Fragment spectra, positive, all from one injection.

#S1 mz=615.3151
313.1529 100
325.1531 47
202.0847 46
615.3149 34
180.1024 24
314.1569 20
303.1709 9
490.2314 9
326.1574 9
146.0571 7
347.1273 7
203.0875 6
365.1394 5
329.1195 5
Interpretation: Tentatively Urobilinogen, CCC1=C(C)C(Cc2[nH]c(Cc3[nH]c(CC4NC(=O)C(C)=C4CC)c(C)c3CCC(=O)O)c(CCC(=O)O)c2C)NC1=O (C33H44N4O6, [M+Na]+). Confidence 0.55. It comes off at 5.7 min.
Candidates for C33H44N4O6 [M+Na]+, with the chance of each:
  0.55 Urobilinogen, CCC1=C(C)C(Cc2[nH]c(Cc3[nH]c(CC4NC(=O)C(C)=C4CC)c(C)c3CCC(=O)O)c(CCC(=O)O)c2C)NC1=O
  0.16 CCC1=C(C)C(Cc2[nH]c(Cc3[nH]c(CC4NC(=O)C(CC)=C4C)c(C)c3CCC(=O)O)c(CCC(=O)O)c2C)NC1=O
  0.29 not listed
Peak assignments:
  615.3149: C33H44N4NaO6+ (precursor)
  490.2314: C26H33N3NaO5+
  325.1531: C17H22N2NaO3+
  313.1529: C16H22N2NaO3+
  303.1709: C17H23N2O3+
  202.0847: C10H13NNaO2+
  180.1024: C10H14NO2+

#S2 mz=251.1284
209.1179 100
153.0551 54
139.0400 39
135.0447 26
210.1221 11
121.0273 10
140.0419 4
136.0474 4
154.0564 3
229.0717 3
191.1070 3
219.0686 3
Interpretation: C14H19O4+; most likely C14H18O4 as [M+H]+. No structure assigned. Confidence 0.79. It comes off at 5.8 min.
Peak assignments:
  209.1179: C12H17O3+
  153.0551: C8H9O3+
  139.0400: C7H7O3+
  135.0447: C8H7O2+

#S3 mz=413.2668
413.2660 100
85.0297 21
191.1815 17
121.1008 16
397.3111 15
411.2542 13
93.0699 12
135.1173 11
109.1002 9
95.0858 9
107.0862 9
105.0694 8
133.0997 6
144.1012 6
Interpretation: C24H38NaO4+; most likely C24H38O4 as [M+Na]+. No structure assigned. Class: Steroids and steroid derivatives. Confidence 0.79. It comes off at 6.0 min.
Candidates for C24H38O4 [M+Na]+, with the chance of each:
  0.30 Apocholic acid, CC(CCC(=O)O)C1CCC2=C3CCC4CC(O)CCC4(C)C3CC(O)C21C
  0.24 7alpha-hydroxy-3-oxo-5beta-cholan-24-oate, CC(CCC(=O)O)C1CCC2C3C(O)CC4CC(=O)CCC4(C)C3CCC12C
  0.07 CC(CCC(=O)O)C1CCC2C3CC(=O)C4CC(O)CCC4(C)C3CCC12C
  0.04 3beta-Hydroxy-11-oxo-5beta-cholan-24-oic Acid, CC(CCC(=O)O)C1CCC2C3CCC4CC(O)CCC4(C)C3C(=O)CC12C
  0.35 not listed
Peak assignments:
  413.2660: C24H38NaO4+ (precursor)
  135.1173: C10H15+
  121.1008: C9H13+
  107.0862: C8H11+
  105.0694: C8H9+
  95.0858: C7H11+
  93.0699: C7H9+

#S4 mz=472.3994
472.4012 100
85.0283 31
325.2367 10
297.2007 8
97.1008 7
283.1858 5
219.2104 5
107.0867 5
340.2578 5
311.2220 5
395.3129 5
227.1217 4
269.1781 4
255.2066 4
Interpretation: Ion formula probably C27H54NO5+. It comes off at 6.2 min.

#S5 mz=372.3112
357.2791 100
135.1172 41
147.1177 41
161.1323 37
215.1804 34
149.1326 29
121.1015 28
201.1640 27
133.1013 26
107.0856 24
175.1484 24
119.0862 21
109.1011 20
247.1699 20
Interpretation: Composition C21H42NO4+; not identified further. A better scan would help confirm this. Confidence 0.97. It comes off at 6.3 min.
Peak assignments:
  201.1640: C15H21+
  175.1484: C13H19+
  161.1323: C12H17+
  149.1326: C11H17+
  147.1177: C11H15+
  135.1172: C10H15+
  133.1013: C10H13+
  121.1015: C9H13+
  119.0862: C9H11+
  109.1011: C8H13+
  107.0856: C8H11+

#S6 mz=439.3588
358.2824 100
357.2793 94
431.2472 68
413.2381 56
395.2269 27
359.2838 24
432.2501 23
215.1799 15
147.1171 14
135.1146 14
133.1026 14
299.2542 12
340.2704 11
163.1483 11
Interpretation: By mass alone: 163.1483 C12H19+, 147.1171 C11H15+. Formula: undetermined. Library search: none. It comes off at 6.3 min.

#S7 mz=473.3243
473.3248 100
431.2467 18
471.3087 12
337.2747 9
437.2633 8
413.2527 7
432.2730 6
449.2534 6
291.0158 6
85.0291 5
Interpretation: Ion formula probably C27H46NaO5+. It comes off at 6.4 min.

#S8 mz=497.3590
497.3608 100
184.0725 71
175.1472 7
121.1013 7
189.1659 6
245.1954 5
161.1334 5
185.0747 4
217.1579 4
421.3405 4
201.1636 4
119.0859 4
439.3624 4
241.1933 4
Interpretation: By mass alone: 161.1334 C12H17+, 121.1013 C9H13+, 119.0859 C9H11+. Formula: undetermined. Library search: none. It comes off at 6.7 min.

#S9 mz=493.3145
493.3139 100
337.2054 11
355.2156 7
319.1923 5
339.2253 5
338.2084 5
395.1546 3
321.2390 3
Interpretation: Ion formula probably C26H46NaO7+. A better scan would help confirm this. It comes off at 7.0 min.

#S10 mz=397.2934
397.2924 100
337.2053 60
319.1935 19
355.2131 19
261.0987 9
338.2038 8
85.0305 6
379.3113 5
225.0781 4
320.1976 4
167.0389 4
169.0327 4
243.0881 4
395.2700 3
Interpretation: Composition C21H42NaO5+; not identified further. This ion alone may not settle the call. It comes off at 7.0 min.

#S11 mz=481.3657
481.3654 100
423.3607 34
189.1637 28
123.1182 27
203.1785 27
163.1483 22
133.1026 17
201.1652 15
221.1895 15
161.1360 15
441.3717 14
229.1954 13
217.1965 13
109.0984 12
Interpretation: C30H50NaO3+; most likely C30H50O3 as [M+Na]+. No structure assigned. Confidence 0.85. It comes off at 7.6 min.
Peak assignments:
  481.3654: C30H50NaO3+ (precursor)
  423.3607: C28H48NaO+
  229.1954: C17H25+
  217.1965: C16H25+
  201.1652: C15H21+
  189.1637: C14H21+
  163.1483: C12H19+

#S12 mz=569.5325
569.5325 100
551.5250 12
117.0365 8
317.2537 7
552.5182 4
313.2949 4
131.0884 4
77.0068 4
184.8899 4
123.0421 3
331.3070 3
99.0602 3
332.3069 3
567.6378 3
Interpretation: Ion formula probably C39H69O2+. A better scan would help confirm this. It comes off at 8.6 min.

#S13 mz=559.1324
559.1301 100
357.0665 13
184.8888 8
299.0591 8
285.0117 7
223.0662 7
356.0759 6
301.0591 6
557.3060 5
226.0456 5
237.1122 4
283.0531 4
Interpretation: Likely siloxane background ion. A better scan would help confirm this. Confidence 0.93. It comes off at 8.6 min.

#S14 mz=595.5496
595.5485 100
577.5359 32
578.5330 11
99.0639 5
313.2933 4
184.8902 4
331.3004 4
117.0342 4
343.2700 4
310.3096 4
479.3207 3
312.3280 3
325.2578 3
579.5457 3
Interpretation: Formula: undetermined. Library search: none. It comes off at 8.7 min.

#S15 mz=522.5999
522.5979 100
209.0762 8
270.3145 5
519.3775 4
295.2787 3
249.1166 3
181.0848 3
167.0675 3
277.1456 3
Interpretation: Ion formula probably C36H76N+. A better scan would help confirm this. It comes off at 9.3 min.

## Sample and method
Source: Acinonyx jubatus
MS platform: maXis
Study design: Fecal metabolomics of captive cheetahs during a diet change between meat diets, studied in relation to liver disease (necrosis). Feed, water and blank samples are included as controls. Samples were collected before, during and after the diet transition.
Method: C18 positive ESI maXis
Treatment: original diet (Special Beef)
Health: unhealthy
Material: feces
Data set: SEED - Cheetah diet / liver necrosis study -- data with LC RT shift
